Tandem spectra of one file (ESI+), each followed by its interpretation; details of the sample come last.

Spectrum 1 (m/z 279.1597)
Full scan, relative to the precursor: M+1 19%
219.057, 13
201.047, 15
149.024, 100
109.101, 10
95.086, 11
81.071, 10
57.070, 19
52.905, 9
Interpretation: [M+H]+ of C16H22O4; probably Dibutyl phthalate, CCCCOC(=O)c1ccccc1C(=O)OCCCC or a near isomer. Likely class: Benzene and substituted derivatives. tR 374 s. Energy setting: 30.
Assigned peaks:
  57.070 = C4H9+
  81.071 = C6H9+
  95.086 = C7H11+
  109.101 = C8H13+
  149.024 = C8H5O3+
Candidates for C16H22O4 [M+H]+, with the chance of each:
  Dibutyl phthalate, CCCCOC(=O)c1ccccc1C(=O)OCCCC: 0.80
  Diisobutyl phthalate, CC(C)COC(=O)c1ccccc1C(=O)OCC(C)C: 0.06
  something else: 0.14

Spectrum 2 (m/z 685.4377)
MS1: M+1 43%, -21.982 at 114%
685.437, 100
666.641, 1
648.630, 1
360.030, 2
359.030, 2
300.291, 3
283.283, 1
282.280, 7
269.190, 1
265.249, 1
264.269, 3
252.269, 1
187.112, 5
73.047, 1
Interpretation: Reads as siloxane background ion. This scan alone may not settle the call. tR 375 s. Energy setting: 30.

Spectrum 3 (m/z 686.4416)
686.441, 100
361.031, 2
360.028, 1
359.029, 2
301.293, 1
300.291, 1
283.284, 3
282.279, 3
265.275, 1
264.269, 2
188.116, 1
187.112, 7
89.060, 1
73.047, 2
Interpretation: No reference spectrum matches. Formula: undetermined. By mass alone: 89.060 C4H9O2+. Commonly read as 89.060 (polyethylene glycol unit), though other structures fit. The spectrum may be mixed. tR 376 s. Energy setting: 30.

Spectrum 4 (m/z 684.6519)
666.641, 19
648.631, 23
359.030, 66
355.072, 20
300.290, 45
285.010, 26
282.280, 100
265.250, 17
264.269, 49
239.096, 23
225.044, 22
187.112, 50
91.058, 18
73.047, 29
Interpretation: Ion C42H86NO5+, likely [M+H]+ of C42H85NO5; structure open. The spectrum may be mixed. tR 375 s. Energy setting: 30.
Assigned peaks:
  187.112 = C13H15O+
  264.269 = C18H34N+
  282.280 = C18H36NO+
  300.290 = C18H38NO2+
  648.631 = C42H82NO3+ loss of 2 H2O
  666.641 = C42H84NO4+ loss of H2O

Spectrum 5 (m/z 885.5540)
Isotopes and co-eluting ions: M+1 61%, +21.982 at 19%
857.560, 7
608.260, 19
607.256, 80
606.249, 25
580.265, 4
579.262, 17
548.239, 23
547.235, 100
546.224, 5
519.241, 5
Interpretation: Ion C55H73N4O6+, likely [M+H]+ of C55H72N4O6; structure open. Likely class: Tetrapyrroles and derivatives. tR 376 s. Energy setting: 30.
Assigned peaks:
  519.241 = C32H31N4O3+
  547.235 = C33H31N4O4+
  579.262 = C34H35N4O5+
  606.249 = C35H34N4O6+•
  607.256 = C35H35N4O6+
  857.560 = C54H73N4O5+ loss of CO
Candidates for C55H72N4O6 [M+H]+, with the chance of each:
  C=CC1=C(C)C2=NC1=CC1=NC(=C(CC)C1=CO)C=c1[nH]c3c(c1C)C(=O)C(C(=O)OC)C=3C1=NC(=C2)C(C)C1CCC(=O)OCC=C(C)CCCC(C)CCCC(C)CCCC(C)C: 0.30
  C=CC1=C(C)C2=NC1=CC1=NC(=CC3=NC4=C(C5=NC(=C2)C(C)C5CCC(=O)OCC=C(C)CCCC(C)CCCC(C)CCCC(C)C)C(O)(C(=O)OC)C(=O)C4=C3C)C(CC)=C1C: 0.07
  C=CC1=C2C=C3N=C(C=c4[nH]c5c(c4C)C(=O)C(C(=O)OC)C=5C4=NC(=CC(=N2)C1=CO)C(C)C4CCC(=O)OCC=C(C)CCCC(C)CCCC(C)CCCC(C)C)C(CC)=C3C: 0.04
  something else: 0.59

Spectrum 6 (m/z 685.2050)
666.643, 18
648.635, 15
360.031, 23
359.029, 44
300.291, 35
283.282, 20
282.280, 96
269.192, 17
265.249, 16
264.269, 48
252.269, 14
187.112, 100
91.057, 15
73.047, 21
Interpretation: Reads as siloxane background ion. The spectrum may be mixed. tR 370 s. Energy setting: 30.

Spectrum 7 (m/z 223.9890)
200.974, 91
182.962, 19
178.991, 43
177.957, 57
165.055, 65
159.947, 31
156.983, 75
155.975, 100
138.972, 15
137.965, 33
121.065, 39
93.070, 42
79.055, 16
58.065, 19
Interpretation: Reads as inorganic or metal-containing ion. tR 376 s. Energy setting: 30.

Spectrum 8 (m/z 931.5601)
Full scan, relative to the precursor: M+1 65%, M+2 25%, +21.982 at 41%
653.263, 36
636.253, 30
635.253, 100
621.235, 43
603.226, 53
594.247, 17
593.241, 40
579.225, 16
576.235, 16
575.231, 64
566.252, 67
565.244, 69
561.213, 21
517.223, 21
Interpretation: Best ion formula, uncertain: C56H75N4O8+. tR 373 s. Energy setting: 30.
Assigned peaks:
  561.213 = C30H31N3O8+•
  565.244 = C30H35N3O8+•
  566.252 = C30H36N3O8+
  575.231 = C34H31N4O5+
  579.225 = C33H31N4O6+
  593.241 = C34H33N4O6+
  603.226 = C35H31N4O6+
  621.235 = C35H33N4O7+
  635.253 = C36H35N4O7+
  653.263 = C36H37N4O8+

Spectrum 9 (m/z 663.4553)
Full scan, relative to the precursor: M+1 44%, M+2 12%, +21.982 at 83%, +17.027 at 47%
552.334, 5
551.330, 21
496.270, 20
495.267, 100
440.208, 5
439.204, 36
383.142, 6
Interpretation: Likely Tris(2,4-di-tert-butylphenyl)phosphate, CC(C)(C)c1ccc(OP(=O)(Oc2ccc(C(C)(C)C)cc2C(C)(C)C)Oc2ccc(C(C)(C)C)cc2C(C)(C)C)c(C(C)(C)C)c1 (C42H63O4P, [M+H]+). Likely class: Organic phosphoric acids and derivatives. tR 371 s. Energy setting: 30.
Assigned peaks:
  383.142 = C22H24O4P+
  439.204 = C26H32O4P+
  495.267 = C30H40O4P+
  551.330 = C34H48O4P+
Candidates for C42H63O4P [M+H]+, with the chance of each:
  Tris(2,4-di-tert-butylphenyl)phosphate, CC(C)(C)c1ccc(OP(=O)(Oc2ccc(C(C)(C)C)cc2C(C)(C)C)Oc2ccc(C(C)(C)C)cc2C(C)(C)C)c(C(C)(C)C)c1: 0.83
  something else: 0.17

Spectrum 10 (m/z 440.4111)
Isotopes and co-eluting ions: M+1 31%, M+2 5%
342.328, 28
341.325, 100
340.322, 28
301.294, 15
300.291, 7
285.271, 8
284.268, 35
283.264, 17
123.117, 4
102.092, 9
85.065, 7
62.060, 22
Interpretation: Best ion formula, uncertain: C27H54NO3+. Much of the strong signal is not assigned to this ion. tR 373 s. Energy setting: 30.

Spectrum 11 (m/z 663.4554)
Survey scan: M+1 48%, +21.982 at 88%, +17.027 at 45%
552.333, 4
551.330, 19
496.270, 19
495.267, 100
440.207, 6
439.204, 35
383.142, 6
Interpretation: Likely Tris(2,4-di-tert-butylphenyl)phosphate, CC(C)(C)c1ccc(OP(=O)(Oc2ccc(C(C)(C)C)cc2C(C)(C)C)Oc2ccc(C(C)(C)C)cc2C(C)(C)C)c(C(C)(C)C)c1 (C42H63O4P, [M+H]+). tR 375 s. Energy setting: 30.
Assigned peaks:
  383.142 = C22H24O4P+
  439.204 = C26H32O4P+
  495.267 = C30H40O4P+
  551.330 = C34H48O4P+
Candidates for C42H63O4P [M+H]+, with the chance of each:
  Tris(2,4-di-tert-butylphenyl)phosphate, CC(C)(C)c1ccc(OP(=O)(Oc2ccc(C(C)(C)C)cc2C(C)(C)C)Oc2ccc(C(C)(C)C)cc2C(C)(C)C)c(C(C)(C)C)c1: 0.83
  something else: 0.17

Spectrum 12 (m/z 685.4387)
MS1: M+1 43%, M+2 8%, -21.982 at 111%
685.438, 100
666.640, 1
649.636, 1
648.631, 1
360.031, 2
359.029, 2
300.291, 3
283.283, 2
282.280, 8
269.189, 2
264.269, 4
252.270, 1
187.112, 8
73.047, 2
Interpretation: Ion formula C42H63NaO4P+; adduct and structure open. This ion alone may not settle the call. tR 371 s. Energy setting: 30.

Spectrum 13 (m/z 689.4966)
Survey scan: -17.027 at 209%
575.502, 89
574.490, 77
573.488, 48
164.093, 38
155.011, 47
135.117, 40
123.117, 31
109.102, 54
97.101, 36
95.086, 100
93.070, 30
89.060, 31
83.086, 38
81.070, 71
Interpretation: Best ion formula, uncertain: C37H71NO8P+. The selected precursor is its M+1 isotope peak. tR 373 s. Energy setting: 30.

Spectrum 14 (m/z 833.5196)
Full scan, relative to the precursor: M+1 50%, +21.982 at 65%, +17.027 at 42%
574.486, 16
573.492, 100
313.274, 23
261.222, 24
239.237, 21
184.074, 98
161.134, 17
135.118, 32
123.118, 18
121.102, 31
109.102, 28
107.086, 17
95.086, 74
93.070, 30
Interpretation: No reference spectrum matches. Formula: undetermined. By mass alone: 135.118 C10H15+, 123.118 C9H15+, 121.102 C9H13+, 109.102 C8H13+, 107.086 C8H11+, 95.086 C7H11+, 93.070 C7H9+. tR 372 s. Energy setting: 30.

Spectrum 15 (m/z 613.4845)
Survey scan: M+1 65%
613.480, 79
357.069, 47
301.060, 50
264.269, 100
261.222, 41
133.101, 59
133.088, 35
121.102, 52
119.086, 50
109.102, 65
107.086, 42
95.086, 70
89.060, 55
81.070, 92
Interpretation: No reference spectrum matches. Formula: undetermined. By mass alone: 133.101 C10H13+, 121.102 C9H13+, 119.086 C9H11+, 109.102 C8H13+, 107.086 C8H11+, 95.086 C7H11+, 89.060 C4H9O2+, 81.070 C6H9+. Commonly read as 89.060 (polyethylene glycol unit), though other structures fit. tR 371 s. Energy setting: 30.

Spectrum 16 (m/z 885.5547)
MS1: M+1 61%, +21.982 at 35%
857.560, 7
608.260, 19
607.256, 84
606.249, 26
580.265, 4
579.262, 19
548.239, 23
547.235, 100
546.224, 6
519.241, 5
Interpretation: Ion C55H73N4O6+, likely [M+H]+ of C55H72N4O6; structure open. tR 371 s. Energy setting: 30.
Assigned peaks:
  519.241 = C32H31N4O3+
  547.235 = C33H31N4O4+
  579.262 = C34H35N4O5+
  606.249 = C35H34N4O6+•
  607.256 = C35H35N4O6+
  857.560 = C54H73N4O5+ loss of CO
Candidates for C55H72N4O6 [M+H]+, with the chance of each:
  C=CC1=C(C)C2=NC1=CC1=NC(=C(CC)C1=CO)C=c1[nH]c3c(c1C)C(=O)C(C(=O)OC)C=3C1=NC(=C2)C(C)C1CCC(=O)OCC=C(C)CCCC(C)CCCC(C)CCCC(C)C: 0.30
  C=CC1=C(C)C2=NC1=CC1=NC(=CC3=NC4=C(C5=NC(=C2)C(C)C5CCC(=O)OCC=C(C)CCCC(C)CCCC(C)CCCC(C)C)C(O)(C(=O)OC)C(=O)C4=C3C)C(CC)=C1C: 0.07
  C=CC1=C2C=C3N=C(C=c4[nH]c5c(c4C)C(=O)C(C(=O)OC)C=5C4=NC(=CC(=N2)C1=CO)C(C)C4CCC(=O)OCC=C(C)CCCC(C)CCCC(C)CCCC(C)C)C(CC)=C3C: 0.04
  something else: 0.59

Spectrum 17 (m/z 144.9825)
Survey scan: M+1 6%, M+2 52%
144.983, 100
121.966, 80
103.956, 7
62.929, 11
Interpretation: Reads as inorganic or metal-containing ion. tR 376 s. Energy setting: 30.

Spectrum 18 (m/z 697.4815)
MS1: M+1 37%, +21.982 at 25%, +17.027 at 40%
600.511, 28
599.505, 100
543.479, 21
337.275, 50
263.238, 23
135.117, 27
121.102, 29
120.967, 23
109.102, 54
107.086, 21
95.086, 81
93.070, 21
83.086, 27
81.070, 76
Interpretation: Tentatively the lipid PA 36:4 (C39H69O8P, [M+H]+). tR 375 s. Energy setting: 30.
Assigned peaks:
  81.070 = C6H9+
  83.086 = C6H11+
  93.070 = C7H9+
  95.086 = C7H11+
  107.086 = C8H11+
  109.102 = C8H13+
  121.102 = C9H13+
  135.117 = C10H15+
  263.238 = C18H31O+
  337.275 = C21H37O3+
  543.479 = C36H63O3+
  599.505 = C39H67O4+ loss of H3PO4

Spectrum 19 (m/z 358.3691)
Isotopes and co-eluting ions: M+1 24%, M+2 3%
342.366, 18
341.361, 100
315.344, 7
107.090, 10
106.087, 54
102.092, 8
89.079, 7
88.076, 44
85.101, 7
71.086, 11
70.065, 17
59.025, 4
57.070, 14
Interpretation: Ion formula C22H48NO2+; adduct and structure open. tR 373 s. Energy setting: 30.
Assigned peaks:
  57.070 = C4H9+
  71.086 = C5H11+
  85.101 = C6H13+

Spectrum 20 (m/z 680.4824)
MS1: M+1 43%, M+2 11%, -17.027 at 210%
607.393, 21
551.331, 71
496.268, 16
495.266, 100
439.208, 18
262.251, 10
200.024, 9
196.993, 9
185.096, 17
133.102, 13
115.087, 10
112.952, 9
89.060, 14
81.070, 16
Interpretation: Tentatively Tris(2,4-di-tert-butylphenyl)phosphate, CC(C)(C)c1ccc(OP(=O)(Oc2ccc(C(C)(C)C)cc2C(C)(C)C)Oc2ccc(C(C)(C)C)cc2C(C)(C)C)c(C(C)(C)C)c1 (C42H63O4P, [M+NH4]+). Likely class: Organic phosphoric acids and derivatives. tR 374 s. Energy setting: 30.
Assigned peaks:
  81.070 = C6H9+
  133.102 = C10H13+
  185.096 = C13H13O+
  495.266 = C30H40O4P+
  551.331 = C34H48O4P+
  607.393 = C38H56O4P+ loss of C4H11N
Candidates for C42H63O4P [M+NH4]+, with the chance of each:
  Tris(2,4-di-tert-butylphenyl)phosphate, CC(C)(C)c1ccc(OP(=O)(Oc2ccc(C(C)(C)C)cc2C(C)(C)C)Oc2ccc(C(C)(C)C)cc2C(C)(C)C)c(C(C)(C)C)c1: 0.59
  something else: 0.41

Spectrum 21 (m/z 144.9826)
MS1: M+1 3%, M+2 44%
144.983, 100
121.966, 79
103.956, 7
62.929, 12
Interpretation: Reads as inorganic or metal-containing ion. tR 372 s. Energy setting: 30.

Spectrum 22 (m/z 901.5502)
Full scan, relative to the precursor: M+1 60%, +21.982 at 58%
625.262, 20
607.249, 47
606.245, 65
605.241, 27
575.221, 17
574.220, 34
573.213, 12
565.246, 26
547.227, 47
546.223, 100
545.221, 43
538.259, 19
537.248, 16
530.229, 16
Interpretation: Best ion formula, uncertain: C55H73N4O7+. This scan alone may not settle the call. tR 374 s. Energy setting: 30.

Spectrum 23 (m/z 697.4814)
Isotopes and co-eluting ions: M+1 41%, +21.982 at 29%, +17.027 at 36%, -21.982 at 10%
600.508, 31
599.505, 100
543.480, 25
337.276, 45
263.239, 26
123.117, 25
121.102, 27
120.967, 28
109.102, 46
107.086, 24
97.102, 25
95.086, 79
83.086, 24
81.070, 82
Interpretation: Tentatively the lipid PA 36:4 (C39H69O8P, [M+H]+). tR 371 s. Energy setting: 30.
Assigned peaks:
  81.070 = C6H9+
  83.086 = C6H11+
  95.086 = C7H11+
  97.102 = C7H13+
  107.086 = C8H11+
  109.102 = C8H13+
  121.102 = C9H13+
  123.117 = C9H15+
  263.239 = C18H31O+
  543.480 = C36H63O3+
  599.505 = C39H67O4+ loss of H3PO4

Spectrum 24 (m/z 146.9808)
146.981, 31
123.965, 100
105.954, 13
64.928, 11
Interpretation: Reads as magnesium adduct ion (MgC2H4N2O2Cl+). tR 372 s. Energy setting: 30.

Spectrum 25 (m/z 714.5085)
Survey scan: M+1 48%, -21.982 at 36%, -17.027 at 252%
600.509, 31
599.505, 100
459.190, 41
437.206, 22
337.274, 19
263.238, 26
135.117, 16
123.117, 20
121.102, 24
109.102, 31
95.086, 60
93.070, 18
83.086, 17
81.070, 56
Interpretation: Best ion formula, uncertain: C39H73NO8P+. tR 374 s. Energy setting: 30.
Assigned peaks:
  81.070 = C6H9+
  83.086 = C6H11+
  93.070 = C7H9+
  95.086 = C7H11+
  109.102 = C8H13+
  121.102 = C9H13+
  123.117 = C9H15+
  135.117 = C10H15+
  263.238 = C18H31O+
  337.274 = C21H37O3+

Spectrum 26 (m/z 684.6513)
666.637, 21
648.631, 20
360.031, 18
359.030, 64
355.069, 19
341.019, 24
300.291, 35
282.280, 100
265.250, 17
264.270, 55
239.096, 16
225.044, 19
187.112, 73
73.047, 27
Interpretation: Probably Cer 42:0;O4, C42H85NO5, as [M+H]+. The spectrum may be mixed. tR 371 s. Energy setting: 30.

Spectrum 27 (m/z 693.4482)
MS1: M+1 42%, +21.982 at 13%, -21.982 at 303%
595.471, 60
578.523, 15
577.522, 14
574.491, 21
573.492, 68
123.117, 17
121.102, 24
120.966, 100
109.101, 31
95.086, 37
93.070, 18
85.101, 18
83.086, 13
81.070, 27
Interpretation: Ion formula C37H67NaO8P+; adduct and structure open. Likely class: Glycerophospholipids. tR 375 s. Energy setting: 30.
Assigned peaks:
  81.070 = C6H9+
  83.086 = C6H11+
  85.101 = C6H13+
  93.070 = C7H9+
  95.086 = C7H11+
  109.101 = C8H13+
  121.102 = C9H13+
  123.117 = C9H15+
  595.471 = C37H64NaO4+ loss of H3PO4

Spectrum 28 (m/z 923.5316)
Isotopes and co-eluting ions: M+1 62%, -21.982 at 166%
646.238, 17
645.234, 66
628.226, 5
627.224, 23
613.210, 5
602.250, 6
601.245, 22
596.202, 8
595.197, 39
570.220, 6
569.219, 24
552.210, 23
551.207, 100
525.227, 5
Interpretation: Best ion formula, uncertain: C55H72N4NaO7+. tR 372 s. Energy setting: 30.
Assigned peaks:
  595.197 = C34H28N4NaO5+
  627.224 = C35H32N4NaO6+
  645.234 = C35H34N4NaO7+

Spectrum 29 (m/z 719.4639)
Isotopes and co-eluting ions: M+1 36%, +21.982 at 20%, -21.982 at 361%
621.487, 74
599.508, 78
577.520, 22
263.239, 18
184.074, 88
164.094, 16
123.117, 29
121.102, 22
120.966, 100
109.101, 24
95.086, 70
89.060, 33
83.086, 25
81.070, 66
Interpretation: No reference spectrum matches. Formula: undetermined. Precursor loses H3PO4 to 621.487. By mass alone: 164.094 C7H10N5+, 123.117 C9H15+, 109.101 C8H13+, 95.086 C7H11+, 89.060 C4H9O2+, 83.086 C6H11+, 81.070 C6H9+. Commonly read as 89.060 (polyethylene glycol unit), though other structures fit. tR 375 s. Energy setting: 30.

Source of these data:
Source: Acinetobacter johnsonii
Acquired on: Thermo Orbitrap Exploris 120
This injection: treatment: psychrophilic isolate inoculated, 6.5 C for 10 days; group: psychrophile; strain: isolate F22; material: sterilized milk culture; method: positive ion mode; chromatography: Reversed phase; ACQUITY UPLC HSS T3 (150 x 2.1mm,1.8um)
Study: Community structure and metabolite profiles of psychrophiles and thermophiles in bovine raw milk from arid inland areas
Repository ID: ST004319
